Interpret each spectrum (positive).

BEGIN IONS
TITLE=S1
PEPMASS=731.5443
126.025 3
161.134 3
184.074 13 C9H12O4+•
197.122 4
337.216 2
337.268 2
368.791 2
374.258 36
374.761 19
375.261 3
375.755 2
377.204 5
377.265 100 C21H38NaO4+
378.267 14
409.209 2
551.398 17
551.902 8
552.394 7
END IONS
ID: Best ion formula, uncertain: C42H76NaO8+. This scan alone may not settle the call. Confidence 0.89. Retention time: 547 s.

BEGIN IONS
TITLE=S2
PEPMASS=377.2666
119.085 2 C9H11+
121.100 3
131.085 4 C10H11+
135.116 2 C10H15+
145.102 3 C11H13+
157.101 3 C12H13+
189.167 2
199.144 2
203.176 4
245.228 7
259.251 3
269.227 11 C20H29+
287.237 19 C20H31O+ (loss of CH7NaO3)
305.249 3 C20H33O2+ (loss of CH5NaO2)
361.271 5
374.761 10
375.264 6
377.265 100 precursor
END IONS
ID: Likely formula C21H38O4 ([M+Na]+, ion C21H38NaO4+). Another ion of the same compound would help confirm this. Confidence 0.73. Retention time: 537 s.

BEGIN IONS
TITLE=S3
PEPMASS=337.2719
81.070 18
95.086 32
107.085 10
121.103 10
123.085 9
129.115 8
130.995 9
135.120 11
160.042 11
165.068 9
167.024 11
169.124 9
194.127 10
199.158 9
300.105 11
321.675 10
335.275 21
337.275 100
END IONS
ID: Best ion formula, uncertain: C21H37O3+. This scan alone may not settle the call. Retention time: 558 s.

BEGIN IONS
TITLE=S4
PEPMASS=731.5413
131.000 2
184.072 5
197.119 2
335.168 5 C13H28NaO8+
337.207 6
374.259 36
374.759 14
375.261 5
377.267 100
378.270 25
379.271 3
409.204 2
551.398 16
551.901 11
552.402 6
552.899 4
559.379 2
END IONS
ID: Best ion formula, uncertain: C42H76NaO8+. This scan alone may not settle the call. Confidence 0.89. Retention time: 545 s.

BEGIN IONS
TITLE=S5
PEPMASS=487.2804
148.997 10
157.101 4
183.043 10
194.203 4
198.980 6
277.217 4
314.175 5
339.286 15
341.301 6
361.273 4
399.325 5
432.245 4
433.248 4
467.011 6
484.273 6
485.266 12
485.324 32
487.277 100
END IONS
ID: Mass differences fit 3 H2O to 433.248. Small ions: 157.101 C12H13+. No confident formula. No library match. Retention time: 556 s.

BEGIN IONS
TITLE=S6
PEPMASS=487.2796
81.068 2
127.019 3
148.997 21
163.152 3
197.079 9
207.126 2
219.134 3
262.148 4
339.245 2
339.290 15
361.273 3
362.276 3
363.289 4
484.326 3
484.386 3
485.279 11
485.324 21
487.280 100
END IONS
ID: Best ion formula, uncertain: C23H45NaO7P+. Retention time: 541 s.

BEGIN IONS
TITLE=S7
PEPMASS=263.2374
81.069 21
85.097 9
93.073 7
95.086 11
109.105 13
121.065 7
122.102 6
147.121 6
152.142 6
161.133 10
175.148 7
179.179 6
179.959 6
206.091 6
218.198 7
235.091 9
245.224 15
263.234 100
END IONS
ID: Small ions: 161.133 C12H17+, 121.065 C8H9O+. No confident formula. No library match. Retention time: 537 s.

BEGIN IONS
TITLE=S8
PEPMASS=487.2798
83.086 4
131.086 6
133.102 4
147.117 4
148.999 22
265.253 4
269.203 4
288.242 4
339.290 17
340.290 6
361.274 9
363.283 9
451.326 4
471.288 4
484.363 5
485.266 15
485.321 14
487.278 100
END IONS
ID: Best ion formula, uncertain: C23H45NaO7P+. Another ion of the same compound would help confirm this. Retention time: 539 s.

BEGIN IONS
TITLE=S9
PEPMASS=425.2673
83.082 3
85.028 32 C4H5O2+
85.097 3
86.032 3
98.106 2
111.118 2
121.101 3 C9H13+
139.116 2
144.099 6
165.093 7
267.271 3
323.280 2
369.296 4
373.201 2
389.310 2
405.330 3
423.363 3
425.266 100 precursor
END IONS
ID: Best ion formula, uncertain: C25H38NaO4+. Another ion of the same compound would help confirm this. Confidence 0.76. Retention time: 538 s.

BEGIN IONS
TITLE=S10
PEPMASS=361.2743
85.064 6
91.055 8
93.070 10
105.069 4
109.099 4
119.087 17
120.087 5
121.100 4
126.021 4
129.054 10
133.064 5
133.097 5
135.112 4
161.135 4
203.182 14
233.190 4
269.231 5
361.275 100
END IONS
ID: Composition C23H37O3+; not identified further. Retention time: 536 s.

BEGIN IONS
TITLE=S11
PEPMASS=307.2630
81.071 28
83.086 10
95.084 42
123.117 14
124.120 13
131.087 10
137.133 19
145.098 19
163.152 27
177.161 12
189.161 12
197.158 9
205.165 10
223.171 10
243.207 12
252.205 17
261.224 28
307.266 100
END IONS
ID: Small ions: 137.133 C10H17+, 123.117 C9H15+, 83.086 C6H11+. No confident formula. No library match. Retention time: 559 s.

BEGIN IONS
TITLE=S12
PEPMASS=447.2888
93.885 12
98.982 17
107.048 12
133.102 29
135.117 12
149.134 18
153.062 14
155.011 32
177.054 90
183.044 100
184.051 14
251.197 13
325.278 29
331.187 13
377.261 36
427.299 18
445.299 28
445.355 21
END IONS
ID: Best ion formula, uncertain: C30H39O3+. Retention time: 550 s.

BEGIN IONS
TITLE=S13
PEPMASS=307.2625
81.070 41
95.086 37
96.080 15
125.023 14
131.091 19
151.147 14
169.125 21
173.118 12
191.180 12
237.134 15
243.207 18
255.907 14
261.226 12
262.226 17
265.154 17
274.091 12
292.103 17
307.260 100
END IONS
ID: Small ions: 96.080 C6H10N+, 95.086 C7H11+, 81.070 C6H9+. No confident formula. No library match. Retention time: 558 s.

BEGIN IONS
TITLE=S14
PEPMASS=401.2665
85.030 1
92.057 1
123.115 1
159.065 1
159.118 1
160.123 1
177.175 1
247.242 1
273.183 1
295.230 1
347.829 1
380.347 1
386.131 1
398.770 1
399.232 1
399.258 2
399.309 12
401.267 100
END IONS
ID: Best ion formula, uncertain: C23H38NaO4+. This scan alone may not settle the call. Retention time: 544 s.

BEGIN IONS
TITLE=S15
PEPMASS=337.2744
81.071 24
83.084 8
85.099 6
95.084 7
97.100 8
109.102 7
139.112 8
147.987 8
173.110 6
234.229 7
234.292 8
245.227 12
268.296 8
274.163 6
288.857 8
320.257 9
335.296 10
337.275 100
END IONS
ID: Composition C21H37O3+; not identified further. Retention time: 555 s.

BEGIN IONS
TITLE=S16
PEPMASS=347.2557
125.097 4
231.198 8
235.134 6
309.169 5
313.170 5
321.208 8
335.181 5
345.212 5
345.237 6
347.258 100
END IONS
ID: Best ion formula, uncertain: C22H35O3+. This scan alone may not settle the call. Retention time: 557 s.

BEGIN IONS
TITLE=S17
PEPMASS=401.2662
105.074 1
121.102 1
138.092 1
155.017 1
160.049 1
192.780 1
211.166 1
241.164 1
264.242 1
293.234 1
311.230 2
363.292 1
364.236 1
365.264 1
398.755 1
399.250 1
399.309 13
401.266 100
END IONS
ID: Best ion formula, uncertain: C23H38NaO4+. This scan alone may not settle the call. Retention time: 543 s.

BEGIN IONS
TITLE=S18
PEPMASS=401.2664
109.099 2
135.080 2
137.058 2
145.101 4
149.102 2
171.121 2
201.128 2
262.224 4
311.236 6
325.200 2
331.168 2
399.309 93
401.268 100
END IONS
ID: Best ion formula, uncertain: C23H38NaO4+. This scan alone may not settle the call. Retention time: 537 s.

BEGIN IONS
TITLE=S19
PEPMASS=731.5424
131.004 2
184.075 10
185.079 2
263.236 3
335.167 4
337.211 6
337.279 2
374.258 30
374.758 14
375.260 4
377.266 100 C21H38NaO4+
378.270 24
379.266 4
394.770 3
551.399 16
551.897 5
552.401 5
END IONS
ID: Composition C42H76NaO8+; not identified further. This scan alone may not settle the call. Confidence 0.92. Retention time: 544 s.

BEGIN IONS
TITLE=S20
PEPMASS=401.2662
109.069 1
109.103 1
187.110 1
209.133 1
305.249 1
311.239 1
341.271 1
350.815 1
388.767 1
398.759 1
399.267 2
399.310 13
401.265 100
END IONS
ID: Best ion formula, uncertain: C23H38NaO4+. This scan alone may not settle the call. Retention time: 542 s.

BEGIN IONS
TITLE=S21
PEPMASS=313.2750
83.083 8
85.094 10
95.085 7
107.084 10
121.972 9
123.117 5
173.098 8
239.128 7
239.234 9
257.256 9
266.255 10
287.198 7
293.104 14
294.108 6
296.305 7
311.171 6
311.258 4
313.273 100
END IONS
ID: Best ion formula, uncertain: C19H37O3+. This scan alone may not settle the call. Retention time: 561 s.

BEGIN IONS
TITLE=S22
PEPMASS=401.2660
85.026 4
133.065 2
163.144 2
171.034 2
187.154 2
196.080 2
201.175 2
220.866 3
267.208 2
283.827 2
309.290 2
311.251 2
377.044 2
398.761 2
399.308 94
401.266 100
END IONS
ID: Best ion formula, uncertain: C23H38NaO4+. This scan alone may not settle the call. Retention time: 536 s.

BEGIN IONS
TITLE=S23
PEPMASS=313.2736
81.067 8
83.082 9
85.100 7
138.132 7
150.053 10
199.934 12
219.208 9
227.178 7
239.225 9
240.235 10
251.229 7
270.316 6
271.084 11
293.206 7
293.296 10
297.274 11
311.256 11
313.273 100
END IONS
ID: Best ion formula, uncertain: C19H37O3+. This scan alone may not settle the call. Retention time: 560 s.

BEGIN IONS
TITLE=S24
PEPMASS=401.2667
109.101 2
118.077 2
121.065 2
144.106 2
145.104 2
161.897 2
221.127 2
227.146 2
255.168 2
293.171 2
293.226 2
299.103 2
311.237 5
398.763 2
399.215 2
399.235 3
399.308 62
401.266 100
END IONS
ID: Best ion formula, uncertain: C23H38NaO4+. This scan alone may not settle the call. Retention time: 539 s.

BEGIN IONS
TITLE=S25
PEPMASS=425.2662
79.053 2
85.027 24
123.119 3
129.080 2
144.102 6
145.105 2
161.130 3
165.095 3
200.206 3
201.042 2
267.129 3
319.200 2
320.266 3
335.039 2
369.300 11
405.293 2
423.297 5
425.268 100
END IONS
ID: Best ion formula, uncertain: C25H38NaO4+. Another ion of the same compound would help confirm this. Retention time: 540 s.

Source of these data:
Source: Mus musculus
MS platform: maXis
Preparation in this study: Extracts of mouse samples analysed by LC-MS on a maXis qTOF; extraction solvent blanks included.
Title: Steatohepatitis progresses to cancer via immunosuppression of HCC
Tags: HCC, NAFLD, NASH
Accession: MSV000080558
